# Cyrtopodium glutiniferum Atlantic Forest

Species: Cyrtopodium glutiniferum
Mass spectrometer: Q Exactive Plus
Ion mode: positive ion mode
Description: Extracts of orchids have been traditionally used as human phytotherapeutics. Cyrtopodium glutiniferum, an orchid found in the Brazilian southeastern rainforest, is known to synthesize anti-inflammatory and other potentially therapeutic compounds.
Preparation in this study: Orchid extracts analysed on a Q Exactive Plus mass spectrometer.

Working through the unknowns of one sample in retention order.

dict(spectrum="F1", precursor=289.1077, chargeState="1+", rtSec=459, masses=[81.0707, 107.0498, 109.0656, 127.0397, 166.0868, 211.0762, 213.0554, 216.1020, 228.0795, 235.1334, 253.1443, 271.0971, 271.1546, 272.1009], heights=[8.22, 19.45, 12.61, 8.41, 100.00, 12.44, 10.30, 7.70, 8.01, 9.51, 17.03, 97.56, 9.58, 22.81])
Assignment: Likely formula C16H16O5 ([M+H]+, ion C16H17O5+). Estimated probability 0.81.
Peaks:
  m/z 81.0707 C6H9+
  m/z 107.0498 C7H7O+
  m/z 109.0656 C7H9O+
  m/z 127.0397 C6H7O3+
  m/z 211.0762 C14H11O2+ loss of C2H6O3
  m/z 213.0554 C13H9O3+ loss of C3H8O2
  m/z 271.0971 C16H15O4+ loss of H2O

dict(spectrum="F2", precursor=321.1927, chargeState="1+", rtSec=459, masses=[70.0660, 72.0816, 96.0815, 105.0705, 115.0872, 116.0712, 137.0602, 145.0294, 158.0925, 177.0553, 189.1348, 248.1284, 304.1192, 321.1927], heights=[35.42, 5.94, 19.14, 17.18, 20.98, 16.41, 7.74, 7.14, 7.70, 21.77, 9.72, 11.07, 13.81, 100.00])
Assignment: Best ion formula, uncertain: C16H25N4O3+. Another ion of the same compound would help confirm this. Estimated probability 0.73.
Peaks:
  m/z 70.0660 C4H8N+
  m/z 72.0816 C4H10N+
  m/z 96.0815 C6H10N+
  m/z 105.0705 C8H9+
  m/z 115.0872 C5H11N2O+
  m/z 116.0712 C5H10NO2+
  m/z 137.0602 C8H9O2+
  m/z 145.0294 C9H5O2+
  m/z 158.0925 C6H12N3O2+
  m/z 177.0553 C10H9O3+
  m/z 189.1348 C7H17N4O2+
  m/z 248.1284 C12H16N4O2+•
  m/z 321.1927 C16H25N4O3+ precursor

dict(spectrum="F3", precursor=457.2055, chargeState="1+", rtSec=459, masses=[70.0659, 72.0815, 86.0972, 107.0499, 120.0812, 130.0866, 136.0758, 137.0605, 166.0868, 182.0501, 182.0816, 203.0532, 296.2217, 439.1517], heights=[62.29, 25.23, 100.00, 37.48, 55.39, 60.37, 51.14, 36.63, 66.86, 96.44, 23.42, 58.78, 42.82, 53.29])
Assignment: By mass alone: 137.0605 C8H9O2+, 130.0866 C6H12NO2+, 120.0812 C8H10N+, 107.0499 C7H7O+, 86.0972 C5H12N+, 72.0815 C4H10N+, 70.0659 C4H8N+. No confident formula. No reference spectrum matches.

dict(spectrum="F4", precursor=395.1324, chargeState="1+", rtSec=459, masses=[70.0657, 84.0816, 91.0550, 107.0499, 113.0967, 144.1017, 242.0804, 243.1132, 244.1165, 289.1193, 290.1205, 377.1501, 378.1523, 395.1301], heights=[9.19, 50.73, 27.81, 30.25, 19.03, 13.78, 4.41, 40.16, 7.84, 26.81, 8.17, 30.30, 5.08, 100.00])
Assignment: By mass alone: 113.0967 C7H13O+, 107.0499 C7H7O+, 91.0550 C7H7+, 84.0816 C5H10N+, 70.0657 C4H8N+. No confident formula. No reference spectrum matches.

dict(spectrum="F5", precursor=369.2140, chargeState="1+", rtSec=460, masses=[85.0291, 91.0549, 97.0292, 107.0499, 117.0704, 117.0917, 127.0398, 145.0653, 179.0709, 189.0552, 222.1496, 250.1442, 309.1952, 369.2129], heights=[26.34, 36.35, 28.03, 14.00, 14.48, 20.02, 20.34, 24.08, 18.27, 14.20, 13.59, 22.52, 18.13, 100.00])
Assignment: By mass alone: 145.0653 C10H9O+, 127.0398 C6H7O3+, 117.0917 C6H13O2+, 117.0704 C9H9+, 107.0499 C7H7O+, 97.0292 C5H5O2+, 91.0549 C7H7+, 85.0291 C4H5O2+. Candidate ion formulas, none certain: C17H29N4O5+ (88% of fragment height). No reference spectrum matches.

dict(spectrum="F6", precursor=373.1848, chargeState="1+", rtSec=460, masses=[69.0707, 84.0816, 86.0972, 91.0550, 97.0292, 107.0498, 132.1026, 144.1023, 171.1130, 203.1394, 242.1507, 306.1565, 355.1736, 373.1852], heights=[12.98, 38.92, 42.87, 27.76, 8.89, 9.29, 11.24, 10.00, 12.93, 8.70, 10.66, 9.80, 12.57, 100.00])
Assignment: By mass alone: 144.1023 C7H14NO2+, 132.1026 C6H14NO2+, 107.0498 C7H7O+, 97.0292 C5H5O2+, 91.0550 C7H7+, 86.0972 C5H12N+, 84.0816 C5H10N+. No confident formula. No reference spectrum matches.

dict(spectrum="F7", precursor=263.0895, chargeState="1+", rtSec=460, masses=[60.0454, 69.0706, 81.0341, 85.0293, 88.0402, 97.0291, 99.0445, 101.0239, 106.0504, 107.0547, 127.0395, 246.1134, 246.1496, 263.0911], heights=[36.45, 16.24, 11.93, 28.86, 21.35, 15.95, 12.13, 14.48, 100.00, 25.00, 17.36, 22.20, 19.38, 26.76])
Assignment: Best ion formula, uncertain: C12H16NaO5+. Another ion of the same compound would help confirm this. Much of the strong signal is not assigned to this ion.

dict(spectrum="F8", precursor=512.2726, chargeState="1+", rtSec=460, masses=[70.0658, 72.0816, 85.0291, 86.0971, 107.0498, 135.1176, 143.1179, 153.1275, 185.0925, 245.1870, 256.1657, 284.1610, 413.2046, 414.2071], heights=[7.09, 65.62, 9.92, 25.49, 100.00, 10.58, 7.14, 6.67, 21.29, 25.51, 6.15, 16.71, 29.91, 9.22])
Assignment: By mass alone: 135.1176 C10H15+, 107.0498 C7H7O+, 86.0971 C5H12N+, 85.0291 C4H5O2+, 72.0816 C4H10N+, 70.0658 C4H8N+. No confident formula. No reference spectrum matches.

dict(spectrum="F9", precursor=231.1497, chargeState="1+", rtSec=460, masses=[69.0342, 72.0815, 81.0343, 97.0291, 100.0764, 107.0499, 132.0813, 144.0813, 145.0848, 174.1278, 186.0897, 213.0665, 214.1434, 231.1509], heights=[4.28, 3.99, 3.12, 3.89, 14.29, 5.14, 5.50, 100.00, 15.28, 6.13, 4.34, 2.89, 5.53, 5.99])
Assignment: Likely formula C14H18N2O ([M+H]+, ion C14H19N2O+). Class: Indoles and derivatives. Estimated probability 0.76.
Peaks:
  m/z 69.0342 C4H5O+
  m/z 100.0764 C5H10NO+
  m/z 107.0499 C7H7O+
  m/z 132.0813 C9H10N+ loss of C5H9NO
  m/z 144.0813 C10H10N+ loss of C4H9NO
  m/z 174.1278 C12H16N+ loss of C2H3NO
  m/z 231.1509 C14H19N2O+ precursor

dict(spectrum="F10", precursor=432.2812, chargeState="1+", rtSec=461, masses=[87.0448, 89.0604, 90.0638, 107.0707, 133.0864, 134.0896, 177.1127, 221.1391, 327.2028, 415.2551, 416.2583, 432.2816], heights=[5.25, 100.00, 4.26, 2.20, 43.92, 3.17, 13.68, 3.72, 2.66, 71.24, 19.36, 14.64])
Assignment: Likely Nonaethylene glycol, OCCOCCOCCOCCOCCOCCOCCOCCOCCO (C18H38O10, [M+NH4]+). Class: Organooxygen compounds. Estimated probability 0.86.
Possible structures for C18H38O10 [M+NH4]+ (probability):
  Nonaethylene glycol, OCCOCCOCCOCCOCCOCCOCCOCCOCCO 86%
  other 14%
Peaks:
  m/z 87.0448 C4H7O2+
  m/z 89.0604 C4H9O2+ from *CCOCCO
  m/z 133.0864 C6H13O3+ from *CCOCCOCCO
  m/z 177.1127 C8H17O4+ from *CCOCCOCCOCCO
  m/z 415.2551 C18H39O10+ loss of NH3
  m/z 432.2816 C18H42NO10+ precursor

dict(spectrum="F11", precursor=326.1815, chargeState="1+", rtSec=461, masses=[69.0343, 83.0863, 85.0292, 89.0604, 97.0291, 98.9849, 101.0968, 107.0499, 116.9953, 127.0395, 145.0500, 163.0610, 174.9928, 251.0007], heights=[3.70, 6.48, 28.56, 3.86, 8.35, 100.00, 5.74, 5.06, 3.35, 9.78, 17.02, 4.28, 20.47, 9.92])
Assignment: Likely formula C13H24O8 ([M+NH4]+, ion C13H28NO8+). Much of the strong signal is not assigned to this ion.

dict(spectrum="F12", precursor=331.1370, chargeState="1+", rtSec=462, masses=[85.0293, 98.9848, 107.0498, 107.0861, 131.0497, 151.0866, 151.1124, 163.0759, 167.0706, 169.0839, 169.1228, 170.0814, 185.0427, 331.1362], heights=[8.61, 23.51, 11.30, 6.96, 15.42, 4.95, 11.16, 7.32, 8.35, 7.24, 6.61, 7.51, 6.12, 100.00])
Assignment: Neutral losses: C6H10O5 to 169.0839. By mass alone: 169.1228 C10H17O2+, 151.1124 C10H15O+, 107.0861 C8H11+, 107.0498 C7H7O+, 85.0293 C4H5O2+. No confident formula. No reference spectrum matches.

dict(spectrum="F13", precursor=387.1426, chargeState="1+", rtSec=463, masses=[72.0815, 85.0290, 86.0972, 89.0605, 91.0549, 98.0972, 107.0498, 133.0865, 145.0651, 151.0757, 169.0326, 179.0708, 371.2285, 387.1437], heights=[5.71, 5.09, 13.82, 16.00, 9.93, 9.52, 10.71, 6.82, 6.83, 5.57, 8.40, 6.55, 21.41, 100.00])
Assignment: By mass alone: 145.0651 C10H9O+, 133.0865 C6H13O3+, 107.0498 C7H7O+, 98.0972 C6H12N+, 91.0549 C7H7+, 89.0605 C4H9O2+, 86.0972 C5H12N+, 85.0290 C4H5O2+, 72.0815 C4H10N+. No confident formula. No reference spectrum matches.

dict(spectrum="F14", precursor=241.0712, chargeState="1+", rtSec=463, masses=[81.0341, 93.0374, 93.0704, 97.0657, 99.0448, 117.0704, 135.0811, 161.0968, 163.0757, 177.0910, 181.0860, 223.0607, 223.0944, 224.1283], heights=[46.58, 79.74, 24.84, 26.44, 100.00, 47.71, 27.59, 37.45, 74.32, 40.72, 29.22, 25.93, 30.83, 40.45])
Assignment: Best ion formula, uncertain: C11H13O6+. Estimated probability 0.79.
Peaks:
  m/z 81.0341 C5H5O+
  m/z 93.0704 C7H9+
  m/z 97.0657 C6H9O+
  m/z 99.0448 C5H7O2+
  m/z 117.0704 C9H9+
  m/z 135.0811 C9H11O+
  m/z 163.0757 C10H11O2+ loss of CH2O4
  m/z 223.0607 C11H11O5+ loss of H2O

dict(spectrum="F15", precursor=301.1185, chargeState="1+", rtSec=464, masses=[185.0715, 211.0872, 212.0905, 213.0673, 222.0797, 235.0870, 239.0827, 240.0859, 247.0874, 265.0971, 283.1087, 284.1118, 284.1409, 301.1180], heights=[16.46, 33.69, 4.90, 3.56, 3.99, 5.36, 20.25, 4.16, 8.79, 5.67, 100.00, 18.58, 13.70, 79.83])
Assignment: Neutral losses: H2O to 283.1087. Candidate ion formulas, none certain: C16H17N2O4+ (53% of fragment height). If right, neutral C16H16N2O4, [M+H]+. If C16H17N2O4+: fragments: 283.1087 C16H15N2O3+, 247.0874 C16H11N2O+, 239.0827 C14H11N2O2+, 235.0870 C15H11N2O+, 211.0872 C13H11N2O+, 185.0715 C11H9N2O+. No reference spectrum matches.

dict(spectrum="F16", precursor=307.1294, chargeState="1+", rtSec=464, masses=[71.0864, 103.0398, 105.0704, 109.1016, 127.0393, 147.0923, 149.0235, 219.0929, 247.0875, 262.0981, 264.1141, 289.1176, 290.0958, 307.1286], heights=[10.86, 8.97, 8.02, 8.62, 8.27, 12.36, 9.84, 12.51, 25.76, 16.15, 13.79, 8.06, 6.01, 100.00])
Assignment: By mass alone: 147.0923 C9H11N2+, 127.0393 C6H7O3+, 109.1016 C8H13+, 105.0704 C8H9+, 103.0398 C4H7O3+. No confident formula. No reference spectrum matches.

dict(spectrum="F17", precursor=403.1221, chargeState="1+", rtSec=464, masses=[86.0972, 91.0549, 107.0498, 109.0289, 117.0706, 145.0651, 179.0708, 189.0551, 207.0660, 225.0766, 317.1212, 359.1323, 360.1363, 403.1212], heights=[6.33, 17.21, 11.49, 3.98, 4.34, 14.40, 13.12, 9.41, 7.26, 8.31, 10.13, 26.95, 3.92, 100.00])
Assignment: Neutral losses: CO2 to 359.1323. By mass alone: 145.0651 C10H9O+, 117.0706 C9H9+, 109.0289 C6H5O2+, 107.0498 C7H7O+, 91.0549 C7H7+, 86.0972 C5H12N+. No confident formula. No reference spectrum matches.

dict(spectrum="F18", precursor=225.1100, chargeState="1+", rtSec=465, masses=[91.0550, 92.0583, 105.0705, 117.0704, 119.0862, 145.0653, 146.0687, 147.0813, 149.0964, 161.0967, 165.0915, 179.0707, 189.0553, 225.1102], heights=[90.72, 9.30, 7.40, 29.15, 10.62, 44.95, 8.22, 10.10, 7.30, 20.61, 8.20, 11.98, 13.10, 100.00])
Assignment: Likely formula C10H18O4 ([M+Na]+, ion C10H18NaO4+). Estimated probability 0.73.
Peaks:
  m/z 91.0550 C7H7+
  m/z 105.0705 C8H9+
  m/z 117.0704 C9H9+
  m/z 119.0862 C9H11+
  m/z 147.0813 C10H11O+ loss of H7NaO3
  m/z 149.0964 C10H13O+ loss of H5NaO3
  m/z 165.0915 C10H13O2+ loss of H5NaO2
  m/z 225.1102 C10H18NaO4+ precursor

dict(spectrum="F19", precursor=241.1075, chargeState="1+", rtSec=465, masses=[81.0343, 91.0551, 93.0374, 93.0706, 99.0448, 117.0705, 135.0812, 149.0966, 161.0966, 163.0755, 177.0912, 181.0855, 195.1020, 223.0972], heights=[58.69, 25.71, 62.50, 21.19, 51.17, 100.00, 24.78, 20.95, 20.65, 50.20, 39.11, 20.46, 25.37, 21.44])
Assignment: Neutral losses: H2O to 223.0972, CH2O2 to 195.1020, CH2O2 + H2O to 177.0912. By mass alone: 161.0966 C11H13O+, 149.0966 C10H13O+, 135.0812 C9H11O+, 117.0705 C9H9+, 99.0448 C5H7O2+, 93.0706 C7H9+, 91.0551 C7H7+, 81.0343 C5H5O+. No confident formula. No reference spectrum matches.

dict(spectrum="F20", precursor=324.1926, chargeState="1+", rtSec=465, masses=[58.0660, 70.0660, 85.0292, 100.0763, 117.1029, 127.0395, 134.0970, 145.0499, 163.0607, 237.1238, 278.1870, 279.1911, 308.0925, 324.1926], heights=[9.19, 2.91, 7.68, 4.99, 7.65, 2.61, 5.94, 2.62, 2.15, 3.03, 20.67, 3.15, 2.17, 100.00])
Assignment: Neutral losses: CH2O2 to 278.1870. By mass alone: 134.0970 C9H12N+, 127.0395 C6H7O3+, 117.1029 C5H13N2O+, 100.0763 C5H10NO+, 85.0292 C4H5O2+, 70.0660 C4H8N+. No confident formula. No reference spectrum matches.

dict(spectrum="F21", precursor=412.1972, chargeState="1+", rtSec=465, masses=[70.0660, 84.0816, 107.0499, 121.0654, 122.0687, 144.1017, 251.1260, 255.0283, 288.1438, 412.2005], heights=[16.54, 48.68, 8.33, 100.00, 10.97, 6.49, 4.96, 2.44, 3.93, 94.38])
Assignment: By mass alone: 121.0654 C8H9O+, 107.0499 C7H7O+, 84.0816 C5H10N+. No confident formula. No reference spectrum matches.

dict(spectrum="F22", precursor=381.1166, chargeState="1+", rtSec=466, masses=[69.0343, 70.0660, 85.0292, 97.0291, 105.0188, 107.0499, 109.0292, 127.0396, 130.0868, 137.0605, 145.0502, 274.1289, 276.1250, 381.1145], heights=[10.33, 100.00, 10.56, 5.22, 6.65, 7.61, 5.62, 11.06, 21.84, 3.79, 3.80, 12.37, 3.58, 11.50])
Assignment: By mass alone: 130.0868 C6H12NO2+, 127.0396 C6H7O3+, 109.0292 C6H5O2+, 107.0499 C7H7O+, 105.0188 C3H5O4+, 97.0291 C5H5O2+, 85.0292 C4H5O2+, 69.0343 C4H5O+. No confident formula. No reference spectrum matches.

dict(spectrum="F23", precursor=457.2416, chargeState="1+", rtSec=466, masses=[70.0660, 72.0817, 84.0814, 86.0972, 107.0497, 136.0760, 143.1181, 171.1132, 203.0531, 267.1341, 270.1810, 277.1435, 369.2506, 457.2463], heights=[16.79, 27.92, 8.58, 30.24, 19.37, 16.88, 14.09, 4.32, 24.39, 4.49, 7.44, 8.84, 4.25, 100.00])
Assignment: By mass alone: 136.0760 C8H10NO+, 107.0497 C7H7O+, 86.0972 C5H12N+, 84.0814 C5H10N+, 70.0660 C4H8N+. No confident formula. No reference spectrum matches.

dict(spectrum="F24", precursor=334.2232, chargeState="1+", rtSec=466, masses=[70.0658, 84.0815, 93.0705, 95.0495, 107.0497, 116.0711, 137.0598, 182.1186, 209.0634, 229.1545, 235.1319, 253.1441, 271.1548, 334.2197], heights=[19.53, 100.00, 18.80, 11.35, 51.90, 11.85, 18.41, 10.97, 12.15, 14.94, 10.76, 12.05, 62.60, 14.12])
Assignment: Candidate ion formulas, none certain: C16H32NO6+ (75% of fragment height). If C16H32NO6+: fragments: 271.1548 C14H23O5+, 253.1441 C14H21O4+, 182.1186 C10H16NO2+, 137.0598 C8H9O2+, 107.0497 C7H7O+, 95.0495 C6H7O+, 93.0705 C7H9+. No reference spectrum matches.

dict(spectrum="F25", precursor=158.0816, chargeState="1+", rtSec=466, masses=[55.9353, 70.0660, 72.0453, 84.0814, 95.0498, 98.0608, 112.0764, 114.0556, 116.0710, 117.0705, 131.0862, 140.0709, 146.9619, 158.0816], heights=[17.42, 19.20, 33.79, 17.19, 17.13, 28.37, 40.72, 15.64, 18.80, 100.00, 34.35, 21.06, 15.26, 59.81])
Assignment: Likely formula C7H11NO3 ([M+H]+, ion C7H12NO3+). Estimated probability 0.74.
Peaks:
  m/z 70.0660 C4H8N+ loss of C3H4O3
  m/z 72.0453 C3H6NO+ loss of C4H6O2
  m/z 84.0814 C5H10N+ loss of C2H2O3
  m/z 95.0498 C6H7O+ loss of CH5NO2
  m/z 98.0608 C5H8NO+ loss of C2H4O2
  m/z 112.0764 C6H10NO+ loss of CH2O2
  m/z 114.0556 C5H8NO2+ loss of C2H4O
  m/z 116.0710 C5H10NO2+ loss of C2H2O
  m/z 140.0709 C7H10NO2+ loss of H2O
  m/z 158.0816 C7H12NO3+ precursor

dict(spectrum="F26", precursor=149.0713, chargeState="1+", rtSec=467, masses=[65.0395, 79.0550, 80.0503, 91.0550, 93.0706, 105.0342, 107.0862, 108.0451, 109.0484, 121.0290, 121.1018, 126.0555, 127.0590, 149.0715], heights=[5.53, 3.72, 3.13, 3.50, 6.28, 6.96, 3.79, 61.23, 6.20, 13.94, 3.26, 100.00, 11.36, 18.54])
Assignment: Best ion formula, uncertain: C8H9N2O+.

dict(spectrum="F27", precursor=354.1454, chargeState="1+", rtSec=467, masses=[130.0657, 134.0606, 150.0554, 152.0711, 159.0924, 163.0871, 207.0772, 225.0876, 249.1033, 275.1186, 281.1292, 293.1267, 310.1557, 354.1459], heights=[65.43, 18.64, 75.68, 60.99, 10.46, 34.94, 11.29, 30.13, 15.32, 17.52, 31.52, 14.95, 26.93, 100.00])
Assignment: Likely formula C19H19N3O4 ([M+H]+, ion C19H20N3O4+). Estimated probability 0.86.
Possible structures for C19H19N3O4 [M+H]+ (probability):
  Cc1ncc(CO)c(C2NC(C(=O)O)Cc3c2[nH]c2ccccc32)c1O 46%
  Cc1ncc(CO)c(C=NC(Cc2c[nH]c3ccccc23)C(=O)O)c1O 9%
  O=C(O)C1=CC(=CC=NC(Cc2c[nH]c3ccccc23)C(=O)O)CCN1 3%
  other 42%
Peaks:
  m/z 130.0657 C9H8N+
  m/z 134.0606 C8H8NO+
  m/z 150.0554 C8H8NO2+
  m/z 152.0711 C8H10NO2+
  m/z 159.0924 C10H11N2+
  m/z 163.0871 C9H11N2O+
  m/z 207.0772 C10H11N2O3+
  m/z 225.0876 C10H13N2O4+
  m/z 249.1033 C16H13N2O+
  m/z 275.1186 C18H15N2O+ loss of CH5NO3
  m/z 281.1292 C17H17N2O2+ loss of C2H3NO2
  m/z 310.1557 C18H20N3O2+ loss of CO2
  m/z 354.1459 C19H20N3O4+ precursor

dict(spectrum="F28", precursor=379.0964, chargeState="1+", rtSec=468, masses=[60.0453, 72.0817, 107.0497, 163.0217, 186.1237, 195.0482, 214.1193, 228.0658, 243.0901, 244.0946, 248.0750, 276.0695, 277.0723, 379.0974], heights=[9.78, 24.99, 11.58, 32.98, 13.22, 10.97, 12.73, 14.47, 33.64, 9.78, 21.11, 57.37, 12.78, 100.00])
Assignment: By mass alone: 107.0497 C7H7O+. No confident formula. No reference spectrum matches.

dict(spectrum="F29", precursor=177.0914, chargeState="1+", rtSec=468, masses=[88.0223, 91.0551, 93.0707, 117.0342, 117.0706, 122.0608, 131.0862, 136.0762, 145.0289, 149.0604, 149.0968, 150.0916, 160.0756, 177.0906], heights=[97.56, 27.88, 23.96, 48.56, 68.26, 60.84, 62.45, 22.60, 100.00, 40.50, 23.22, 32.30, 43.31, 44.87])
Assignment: Best ion formula, uncertain: C11H13O2+.
